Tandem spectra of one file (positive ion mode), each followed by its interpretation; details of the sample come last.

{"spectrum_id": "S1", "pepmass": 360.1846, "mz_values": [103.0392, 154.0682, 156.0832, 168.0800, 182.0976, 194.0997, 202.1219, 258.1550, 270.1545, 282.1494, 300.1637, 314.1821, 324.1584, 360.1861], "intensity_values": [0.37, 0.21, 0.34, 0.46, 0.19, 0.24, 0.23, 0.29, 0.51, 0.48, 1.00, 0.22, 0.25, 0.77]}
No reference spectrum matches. No formula scored well. Neutral losses: C2H4O2 to 300.1637. By mass alone: 103.0392 C4H7O3+. Eluted at 3.2 min.

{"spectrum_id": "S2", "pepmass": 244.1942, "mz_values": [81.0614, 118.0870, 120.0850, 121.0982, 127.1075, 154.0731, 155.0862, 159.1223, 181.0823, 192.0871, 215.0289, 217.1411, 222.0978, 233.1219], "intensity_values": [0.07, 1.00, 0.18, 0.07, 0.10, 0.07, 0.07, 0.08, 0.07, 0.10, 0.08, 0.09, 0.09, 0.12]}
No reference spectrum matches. No formula scored well. Eluted at 3.5 min.

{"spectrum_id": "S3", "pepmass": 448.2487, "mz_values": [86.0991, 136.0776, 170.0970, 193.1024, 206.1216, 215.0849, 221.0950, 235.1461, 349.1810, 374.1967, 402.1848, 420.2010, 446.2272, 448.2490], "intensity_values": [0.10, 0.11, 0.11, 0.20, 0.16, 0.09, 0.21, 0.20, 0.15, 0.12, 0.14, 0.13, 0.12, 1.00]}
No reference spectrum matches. No formula scored well. By mass alone: 170.0970 C12H12N+. Eluted at 3.3 min.

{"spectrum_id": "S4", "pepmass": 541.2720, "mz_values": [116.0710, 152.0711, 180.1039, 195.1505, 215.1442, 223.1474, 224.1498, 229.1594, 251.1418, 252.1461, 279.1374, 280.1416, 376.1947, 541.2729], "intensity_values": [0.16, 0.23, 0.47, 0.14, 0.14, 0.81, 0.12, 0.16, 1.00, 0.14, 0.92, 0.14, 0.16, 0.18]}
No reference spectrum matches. No formula scored well. By mass alone: 152.0711 C8H10NO2+, 116.0710 C5H10NO2+. Eluted at 3.1 min.

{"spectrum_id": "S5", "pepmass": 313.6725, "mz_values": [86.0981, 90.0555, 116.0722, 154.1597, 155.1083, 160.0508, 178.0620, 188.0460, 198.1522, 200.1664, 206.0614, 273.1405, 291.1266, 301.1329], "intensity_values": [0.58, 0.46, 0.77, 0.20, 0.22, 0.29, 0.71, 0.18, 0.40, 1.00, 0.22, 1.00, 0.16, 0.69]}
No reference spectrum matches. No formula scored well. By mass alone: 90.0555 C3H8NO2+. Eluted at 3.2 min.

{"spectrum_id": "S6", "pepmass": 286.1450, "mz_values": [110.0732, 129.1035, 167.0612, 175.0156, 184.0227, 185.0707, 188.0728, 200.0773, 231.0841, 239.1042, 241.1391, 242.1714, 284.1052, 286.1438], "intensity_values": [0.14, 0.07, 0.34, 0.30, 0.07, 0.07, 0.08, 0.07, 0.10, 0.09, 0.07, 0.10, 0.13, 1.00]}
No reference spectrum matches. No formula scored well. Eluted at 3.3 min.

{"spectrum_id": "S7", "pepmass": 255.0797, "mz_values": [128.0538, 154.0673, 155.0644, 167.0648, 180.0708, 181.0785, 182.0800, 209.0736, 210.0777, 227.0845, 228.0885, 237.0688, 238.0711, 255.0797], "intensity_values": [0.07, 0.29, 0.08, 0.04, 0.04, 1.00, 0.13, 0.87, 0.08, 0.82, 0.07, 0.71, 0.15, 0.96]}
Composition C11H15N2O3S+; not identified further. This scan alone may not settle the call. Eluted at 3.2 min.
Peaks: 255.0797: C11H15N2O3S+ precursor; 237.0688: C11H13N2O2S+ (H2O lost); 227.0845: C10H15N2O2S+ (CO lost); 209.0736: C10H13N2OS+ (CH2O2 lost); 181.0785: C9H13N2S+ (C2H2O3 lost); 155.0644: C7H11N2S+; 154.0673: C8H12NS+

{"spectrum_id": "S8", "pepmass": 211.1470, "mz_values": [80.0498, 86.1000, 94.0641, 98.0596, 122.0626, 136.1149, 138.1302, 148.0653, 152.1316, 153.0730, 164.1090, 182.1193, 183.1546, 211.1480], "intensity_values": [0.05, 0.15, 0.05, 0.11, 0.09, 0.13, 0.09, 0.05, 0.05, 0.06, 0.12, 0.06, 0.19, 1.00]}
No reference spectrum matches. No formula scored well. Neutral losses: C2H5NO2 to 136.1149. Eluted at 3.1 min.

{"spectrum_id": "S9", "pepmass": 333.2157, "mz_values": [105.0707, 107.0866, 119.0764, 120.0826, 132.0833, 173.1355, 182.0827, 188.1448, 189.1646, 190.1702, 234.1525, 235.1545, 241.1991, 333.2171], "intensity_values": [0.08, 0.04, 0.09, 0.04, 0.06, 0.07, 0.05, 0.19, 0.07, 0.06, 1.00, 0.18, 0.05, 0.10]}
Best ion formula, uncertain: C19H29N2O3+. This scan alone may not settle the call. Much of the strong signal is not assigned to this ion. Eluted at 3.5 min.

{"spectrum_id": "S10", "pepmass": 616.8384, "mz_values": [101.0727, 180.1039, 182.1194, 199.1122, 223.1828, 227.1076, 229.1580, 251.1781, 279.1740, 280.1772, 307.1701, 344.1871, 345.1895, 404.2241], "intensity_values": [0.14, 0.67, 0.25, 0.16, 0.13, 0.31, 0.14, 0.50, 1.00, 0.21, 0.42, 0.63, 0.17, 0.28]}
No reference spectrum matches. No formula scored well. Eluted at 3.4 min.

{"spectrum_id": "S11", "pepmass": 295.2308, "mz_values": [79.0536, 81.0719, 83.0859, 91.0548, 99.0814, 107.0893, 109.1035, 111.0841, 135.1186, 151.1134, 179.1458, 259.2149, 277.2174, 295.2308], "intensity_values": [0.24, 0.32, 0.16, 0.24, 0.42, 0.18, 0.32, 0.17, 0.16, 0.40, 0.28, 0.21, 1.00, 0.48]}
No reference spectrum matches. No formula scored well. By mass alone: 91.0548 C7H7+, 83.0859 C6H11+, 79.0536 C6H7+. Possible markers: 91.0548 (benzyl or tropylium). Eluted at 3.2 min.

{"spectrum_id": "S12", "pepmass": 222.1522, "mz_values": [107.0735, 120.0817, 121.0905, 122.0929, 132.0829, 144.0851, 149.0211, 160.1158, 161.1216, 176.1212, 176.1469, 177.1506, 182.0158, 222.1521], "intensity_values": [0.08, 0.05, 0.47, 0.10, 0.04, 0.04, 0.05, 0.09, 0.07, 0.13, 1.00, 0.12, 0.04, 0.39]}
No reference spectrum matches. No formula scored well. Neutral losses: CH2O2 to 176.1469. Eluted at 3.6 min.

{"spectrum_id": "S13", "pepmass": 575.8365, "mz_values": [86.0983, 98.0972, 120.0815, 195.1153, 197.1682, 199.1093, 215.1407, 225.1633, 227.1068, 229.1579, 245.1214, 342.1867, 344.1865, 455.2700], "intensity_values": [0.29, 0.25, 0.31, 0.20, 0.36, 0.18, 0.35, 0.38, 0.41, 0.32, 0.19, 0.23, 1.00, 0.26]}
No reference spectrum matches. No formula scored well. By mass alone: 120.0815 C8H10N+, 98.0972 C6H12N+. Possible markers: 120.0815 (phenylalanine immonium). Eluted at 3.0 min.

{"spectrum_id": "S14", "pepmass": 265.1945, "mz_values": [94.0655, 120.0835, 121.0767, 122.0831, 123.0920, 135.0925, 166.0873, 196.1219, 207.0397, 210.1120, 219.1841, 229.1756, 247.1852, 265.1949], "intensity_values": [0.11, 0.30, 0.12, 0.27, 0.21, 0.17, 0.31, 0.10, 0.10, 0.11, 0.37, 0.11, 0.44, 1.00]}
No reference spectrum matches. No formula scored well. Eluted at 3.3 min.

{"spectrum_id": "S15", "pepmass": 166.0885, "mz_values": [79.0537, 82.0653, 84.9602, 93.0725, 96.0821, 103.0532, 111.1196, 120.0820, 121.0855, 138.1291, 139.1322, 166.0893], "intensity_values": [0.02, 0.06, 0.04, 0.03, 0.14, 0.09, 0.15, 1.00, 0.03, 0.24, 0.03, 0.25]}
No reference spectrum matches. No formula scored well. Neutral losses: CH2O2 to 120.0820. Eluted at 3.3 min.

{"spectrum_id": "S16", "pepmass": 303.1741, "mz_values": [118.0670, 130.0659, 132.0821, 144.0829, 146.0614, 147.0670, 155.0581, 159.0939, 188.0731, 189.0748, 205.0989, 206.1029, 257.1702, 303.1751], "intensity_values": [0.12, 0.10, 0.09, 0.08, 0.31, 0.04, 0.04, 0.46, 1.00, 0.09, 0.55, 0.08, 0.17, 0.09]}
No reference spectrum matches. Tentative formulas, best first: C14H27N2O3S+, score 0.75. If right, neutral C14H26N2O3S, [M+H]+. If C14H27N2O3S+: peaks explained: 205.0989 C8H17N2O2S+, 188.0731 C8H14NO2S+, 159.0939 C7H15N2S+, 144.0829 C7H14NS+, 130.0659 C9H8N+, 118.0670 C5H12NS+. Eluted at 3.2 min.

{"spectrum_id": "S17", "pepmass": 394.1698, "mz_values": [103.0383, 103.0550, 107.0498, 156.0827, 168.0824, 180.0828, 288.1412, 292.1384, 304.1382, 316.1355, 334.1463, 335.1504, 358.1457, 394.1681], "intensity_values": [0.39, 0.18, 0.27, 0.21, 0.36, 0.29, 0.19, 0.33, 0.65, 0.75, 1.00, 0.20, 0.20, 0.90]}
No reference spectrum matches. No formula scored well. Neutral losses: 2 H2O to 358.1457, C2H4O2 to 334.1463. By mass alone: 107.0498 C7H7O+, 103.0550 C8H7+, 103.0383 C4H7O3+. Eluted at 3.2 min.

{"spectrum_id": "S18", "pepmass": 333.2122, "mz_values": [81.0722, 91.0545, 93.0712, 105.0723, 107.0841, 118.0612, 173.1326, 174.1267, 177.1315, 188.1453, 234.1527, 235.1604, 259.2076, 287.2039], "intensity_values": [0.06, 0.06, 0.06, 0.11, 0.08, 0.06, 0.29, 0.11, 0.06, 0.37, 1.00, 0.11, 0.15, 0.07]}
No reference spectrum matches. No formula scored well. By mass alone: 91.0545 C7H7+. Eluted at 3.5 min.

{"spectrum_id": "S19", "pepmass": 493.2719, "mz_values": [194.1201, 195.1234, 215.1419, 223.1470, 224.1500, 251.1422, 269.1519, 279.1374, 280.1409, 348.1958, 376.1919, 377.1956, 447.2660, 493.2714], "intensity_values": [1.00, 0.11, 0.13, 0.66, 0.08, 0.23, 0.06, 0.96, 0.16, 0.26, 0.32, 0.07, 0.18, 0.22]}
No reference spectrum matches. Tentative formulas, best first: C26H41N2O5S+, score 0.73. If right, neutral C26H40N2O5S, [M+H]+. If C26H41N2O5S+: peaks explained: 447.2660 C25H39N2O3S+, 376.1919 C21H30NO3S+, 279.1374 C11H23N2O4S+, 215.1419 C15H19O+, 194.1201 C8H20NO2S+. Neutral losses: CH2O2 to 447.2660. Eluted at 3.0 min.

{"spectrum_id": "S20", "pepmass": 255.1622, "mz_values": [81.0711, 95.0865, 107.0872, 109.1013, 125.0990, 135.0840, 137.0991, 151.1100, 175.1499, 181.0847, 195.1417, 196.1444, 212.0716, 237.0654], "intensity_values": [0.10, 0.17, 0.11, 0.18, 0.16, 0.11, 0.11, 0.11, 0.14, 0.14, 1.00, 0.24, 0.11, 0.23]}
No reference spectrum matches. No formula scored well. Neutral losses: C2H4O2 to 195.1417. By mass alone: 109.1013 C8H13+. Eluted at 3.4 min.

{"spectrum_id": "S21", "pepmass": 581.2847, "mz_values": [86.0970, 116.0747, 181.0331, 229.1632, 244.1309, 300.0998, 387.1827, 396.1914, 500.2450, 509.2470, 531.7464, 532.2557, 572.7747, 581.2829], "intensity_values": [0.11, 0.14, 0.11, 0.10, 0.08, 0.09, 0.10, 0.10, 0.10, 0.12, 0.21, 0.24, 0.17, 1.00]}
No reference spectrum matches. No formula scored well. By mass alone: 86.0970 C5H12N+. Possible markers: 86.0970 (leucine or isoleucine immonium). Eluted at 3.5 min.

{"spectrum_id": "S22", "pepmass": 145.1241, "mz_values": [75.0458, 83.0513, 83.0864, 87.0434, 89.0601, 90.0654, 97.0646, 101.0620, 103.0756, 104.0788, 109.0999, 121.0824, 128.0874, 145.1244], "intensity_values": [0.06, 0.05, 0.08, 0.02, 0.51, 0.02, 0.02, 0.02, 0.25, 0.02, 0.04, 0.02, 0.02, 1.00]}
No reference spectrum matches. No formula scored well. By mass alone: 89.0601 C4H9O2+, 83.0864 C6H11+. Possible markers: 89.0601 (polyethylene glycol unit). Eluted at 3.5 min.

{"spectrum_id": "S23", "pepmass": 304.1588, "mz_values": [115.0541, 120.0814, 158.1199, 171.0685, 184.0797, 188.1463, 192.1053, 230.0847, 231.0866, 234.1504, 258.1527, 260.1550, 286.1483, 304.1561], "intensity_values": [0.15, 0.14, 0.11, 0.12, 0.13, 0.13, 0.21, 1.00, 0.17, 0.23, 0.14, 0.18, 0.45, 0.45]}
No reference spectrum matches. Tentative formulas, best first: C14H26NO4S+, score 0.26. Neutral losses: H2O to 286.1483, CH2O2 to 258.1527. By mass alone: 120.0814 C8H10N+, 115.0541 C9H7+. Eluted at 3.1 min.

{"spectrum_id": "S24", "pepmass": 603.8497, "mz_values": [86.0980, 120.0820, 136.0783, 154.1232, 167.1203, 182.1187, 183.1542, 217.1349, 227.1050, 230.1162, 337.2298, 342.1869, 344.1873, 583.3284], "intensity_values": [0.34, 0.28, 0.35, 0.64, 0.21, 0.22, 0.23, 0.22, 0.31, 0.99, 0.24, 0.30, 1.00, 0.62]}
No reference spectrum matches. No formula scored well. By mass alone: 154.1232 C9H16NO+. Eluted at 3.4 min.

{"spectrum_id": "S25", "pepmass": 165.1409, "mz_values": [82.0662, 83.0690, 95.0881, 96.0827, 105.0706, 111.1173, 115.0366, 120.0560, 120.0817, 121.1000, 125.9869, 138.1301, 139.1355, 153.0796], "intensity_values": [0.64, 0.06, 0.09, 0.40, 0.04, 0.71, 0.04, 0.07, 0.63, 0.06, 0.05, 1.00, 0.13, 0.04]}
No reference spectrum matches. No formula scored well. Neutral losses: HCN to 138.1301, C2H7N to 120.0817. By mass alone: 120.0817 C8H10N+, 111.1173 C8H15+. Possible markers: 120.0817 (phenylalanine immonium). Eluted at 3.3 min.

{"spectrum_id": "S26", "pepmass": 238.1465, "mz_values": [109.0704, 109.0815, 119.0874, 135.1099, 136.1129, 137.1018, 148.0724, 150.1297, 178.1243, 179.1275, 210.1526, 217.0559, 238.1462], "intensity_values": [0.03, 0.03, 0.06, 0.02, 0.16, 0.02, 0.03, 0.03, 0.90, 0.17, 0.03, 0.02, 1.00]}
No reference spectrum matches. No formula scored well. Neutral losses: C2H4O2 to 178.1243. By mass alone: 136.1129 C9H14N+. Eluted at 3.4 min.

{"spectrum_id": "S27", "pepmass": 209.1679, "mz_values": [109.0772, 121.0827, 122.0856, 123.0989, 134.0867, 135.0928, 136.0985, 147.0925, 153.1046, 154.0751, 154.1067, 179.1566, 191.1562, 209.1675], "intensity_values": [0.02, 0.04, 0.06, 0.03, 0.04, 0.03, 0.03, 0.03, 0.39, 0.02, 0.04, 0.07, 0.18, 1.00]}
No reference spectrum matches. No formula scored well. Neutral losses: H2O to 191.1562, CH2O to 179.1566, C4H8 to 153.1046. Eluted at 3.1 min.

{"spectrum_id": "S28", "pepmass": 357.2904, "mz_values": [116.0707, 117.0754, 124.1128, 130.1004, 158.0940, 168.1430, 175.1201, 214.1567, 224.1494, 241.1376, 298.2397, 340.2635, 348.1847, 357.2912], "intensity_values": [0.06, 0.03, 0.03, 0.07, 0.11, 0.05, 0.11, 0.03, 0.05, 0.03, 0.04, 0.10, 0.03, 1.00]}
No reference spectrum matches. No formula scored well. Neutral losses: NH3 to 340.2635. By mass alone: 124.1128 C8H14N+, 116.0707 C5H10NO2+. Eluted at 3.3 min.

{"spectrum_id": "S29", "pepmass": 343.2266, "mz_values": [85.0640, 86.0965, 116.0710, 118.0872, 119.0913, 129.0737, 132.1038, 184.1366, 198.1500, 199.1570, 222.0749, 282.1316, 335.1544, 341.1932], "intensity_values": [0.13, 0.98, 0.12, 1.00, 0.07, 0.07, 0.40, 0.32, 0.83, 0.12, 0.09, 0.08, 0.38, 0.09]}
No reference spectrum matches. No formula scored well. By mass alone: 116.0710 C5H10NO2+, 86.0965 C5H12N+. Possible markers: 86.0965 (leucine or isoleucine immonium). Eluted at 3.5 min.

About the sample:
Instrument: maXis
Sample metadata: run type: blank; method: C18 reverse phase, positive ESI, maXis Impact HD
Title: HMP cultures full set
Keywords: bacteria, cultures, gut
